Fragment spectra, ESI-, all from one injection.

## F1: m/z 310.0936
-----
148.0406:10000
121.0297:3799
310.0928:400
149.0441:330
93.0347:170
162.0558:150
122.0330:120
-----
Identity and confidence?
[M-H]- of C14H17NO7; a weak lead is N#CCc1ccc(O)c(OC2OC(CO)C(O)C(O)C2O)c1 or something close to it. Estimated probability 0.51. CE 27.5.
Peak formulas, by exact mass: 121.0297 = C7H5O2- loss of C7H11NO5; 148.0406 = C8H6NO2- loss of C6H10O5; 310.0928 = precursor

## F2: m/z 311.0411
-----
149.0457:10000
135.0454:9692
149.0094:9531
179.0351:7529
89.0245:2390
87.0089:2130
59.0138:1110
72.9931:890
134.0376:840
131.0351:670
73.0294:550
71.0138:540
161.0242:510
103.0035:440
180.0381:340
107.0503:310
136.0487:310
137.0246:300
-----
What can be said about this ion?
Tentatively caftaric acid, O=C(C=Cc1ccc(O)c(O)c1)OC(C(=O)O)C(O)C(=O)O (C13H12O9, [M-H]-). Estimated probability 0.56. CE 27.5.
Candidates for C13H12O9 [M-H]-, with the chance of each: caftaric acid, O=C(C=Cc1ccc(O)c(O)c1)OC(C(=O)O)C(O)C(=O)O: 0.56; O=C(C=Cc1ccc(O)c(O)c1)OC(=O)C(O)C(O)C(=O)O: 0.04; something else: 0.40
Peak formulas, by exact mass: 59.0138 = C2H3O2-; 71.0138 = C3H3O2-; 72.9931 = C2HO3-; 73.0294 = C3H5O2-; 87.0089 = C3H3O3-; 89.0245 = C3H5O3-; 103.0035 = C3H3O4-; 131.0351 = C5H7O4- loss of C8H4O5; 135.0454 = C8H7O2- loss of C5H4O7; 149.0094 = C4H5O6- loss of C9H6O3; 161.0242 = C9H5O3- loss of C4H6O6; 179.0351 = C9H7O4- loss of C4H4O5

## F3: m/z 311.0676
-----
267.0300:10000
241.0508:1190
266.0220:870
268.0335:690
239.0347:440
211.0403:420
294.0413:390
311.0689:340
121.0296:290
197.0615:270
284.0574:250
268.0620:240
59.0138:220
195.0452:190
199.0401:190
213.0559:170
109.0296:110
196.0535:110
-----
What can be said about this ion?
Best ion formula, uncertain: C16H11N2O5-. Estimated probability 0.79. CE 27.5.
Peak formulas, by exact mass: 211.0403 = C13H7O3- loss of C3H4N2O2; 241.0508 = C14H9O4- loss of C2H2N2O; 311.0689 = precursor

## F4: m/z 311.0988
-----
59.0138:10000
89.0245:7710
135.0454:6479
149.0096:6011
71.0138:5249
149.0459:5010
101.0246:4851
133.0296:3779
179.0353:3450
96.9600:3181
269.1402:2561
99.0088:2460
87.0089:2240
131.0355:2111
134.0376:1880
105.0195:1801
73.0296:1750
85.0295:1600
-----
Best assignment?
Precursor loses C6H10O5 to 149.0459, C6H12O6 to 131.0355. By mass alone: 105.0195 C3H5O4-, 101.0246 C4H5O3-, 99.0088 C4H3O3-, 89.0245 C3H5O3-, 87.0089 C3H3O3-, 85.0295 C4H5O2-, 73.0296 C3H5O2-, 71.0138 C3H3O2-, 59.0138 C2H3O2-. CE 27.5.

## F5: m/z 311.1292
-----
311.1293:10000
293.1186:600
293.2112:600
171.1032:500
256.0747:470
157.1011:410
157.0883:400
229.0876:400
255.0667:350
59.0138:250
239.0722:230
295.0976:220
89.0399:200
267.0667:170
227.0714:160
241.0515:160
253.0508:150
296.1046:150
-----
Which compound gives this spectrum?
C19H19O4-; most likely C19H20O4 as [M-H]-. No structure assigned. Estimated probability 0.99. CE 27.5.
Candidates for C19H20O4 [M-H]-, with the chance of each: Gancaonin V, CC(C)=CCc1c(O)cc(O)c2c1CCc1cc(O)c(O)cc1-2: 0.18; something else: 0.82
Peak formulas, by exact mass: 59.0138 = C2H3O2-; 89.0399 = C7H5-; 227.0714 = C14H11O3- loss of C5H8O; 229.0876 = C14H13O3- loss of C5H6O; 239.0722 = C15H11O3- loss of C4H8O; 241.0515 = C14H9O4- loss of C5H10; 253.0508 = C15H9O4- loss of C4H10; 255.0667 = C15H11O4- loss of C4H8; 256.0747 = C15H12O4-•; 267.0667 = C16H11O4- loss of C3H8; 293.1186 = C19H17O3- loss of H2O; 295.0976 = C18H15O4- loss of CH4; 296.1046 = C18H16O4-•; 311.1293 = precursor

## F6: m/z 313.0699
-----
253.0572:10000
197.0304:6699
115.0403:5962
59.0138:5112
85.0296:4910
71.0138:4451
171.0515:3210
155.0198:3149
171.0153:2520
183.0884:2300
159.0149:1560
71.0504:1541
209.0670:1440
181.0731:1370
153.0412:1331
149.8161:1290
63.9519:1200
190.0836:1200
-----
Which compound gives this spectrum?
Ranked ion formulas (unconfirmed): C10H18O9P- (86% of fragment height). Assuming C10H18O9P-: peaks explained: 183.0884 C6H15O6-, 153.0412 C4H9O6-, 115.0403 C5H7O3-, 85.0296 C4H5O2-, 71.0504 C4H7O-, 71.0138 C3H3O2-, 59.0138 C2H3O2-. CE 27.5.

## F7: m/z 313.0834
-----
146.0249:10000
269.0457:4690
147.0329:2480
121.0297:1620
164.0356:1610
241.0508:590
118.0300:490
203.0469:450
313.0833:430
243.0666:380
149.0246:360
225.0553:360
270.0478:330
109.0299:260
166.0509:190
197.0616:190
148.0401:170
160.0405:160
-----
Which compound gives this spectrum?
Best ion formula, uncertain: C16H13N2O5-. Estimated probability 0.59. CE 27.5.
Peak formulas, by exact mass: 118.0300 = C7H4NO- loss of C9H9NO4; 121.0297 = C7H5O2- loss of C9H8N2O3; 147.0329 = C8H5NO2-•; 164.0356 = C8H6NO3- loss of C8H7NO2; 203.0469 = C10H7N2O3- loss of C6H6O2; 241.0508 = C14H9O4- loss of C2H4N2O; 269.0457 = C15H9O5- loss of CH4N2; 313.0833 = precursor

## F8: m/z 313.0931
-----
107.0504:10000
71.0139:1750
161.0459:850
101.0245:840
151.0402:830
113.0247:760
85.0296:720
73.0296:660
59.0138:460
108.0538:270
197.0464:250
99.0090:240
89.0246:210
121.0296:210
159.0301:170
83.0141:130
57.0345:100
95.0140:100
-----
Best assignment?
[M-H]- of C14H18O8; a weak lead is O=C(O)Cc1ccc(OC2OC(CO)C(O)C(O)C2O)cc1 or something close to it. Class: Organooxygen compounds. Estimated probability 0.51. CE 27.5.
Candidates for C14H18O8 [M-H]-, with the chance of each: O=C(O)Cc1ccc(OC2OC(CO)C(O)C(O)C2O)cc1: 0.26; something else: 0.74
Peak formulas, by exact mass: 59.0138 = C2H3O2-; 71.0139 = C3H3O2-; 73.0296 = C3H5O2-; 85.0296 = C4H5O2-; 101.0245 = C4H5O3-; 107.0504 = C7H7O-; 113.0247 = C5H5O3-; 151.0402 = C8H7O3- loss of C6H10O5; 161.0459 = C6H9O5- loss of C8H8O3

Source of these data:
Study organism: Clematis chinensis
Instrument: Q Exactive
Data set: Reference metabolome of Clematis chinensis, several tissues, redundant spectra removed
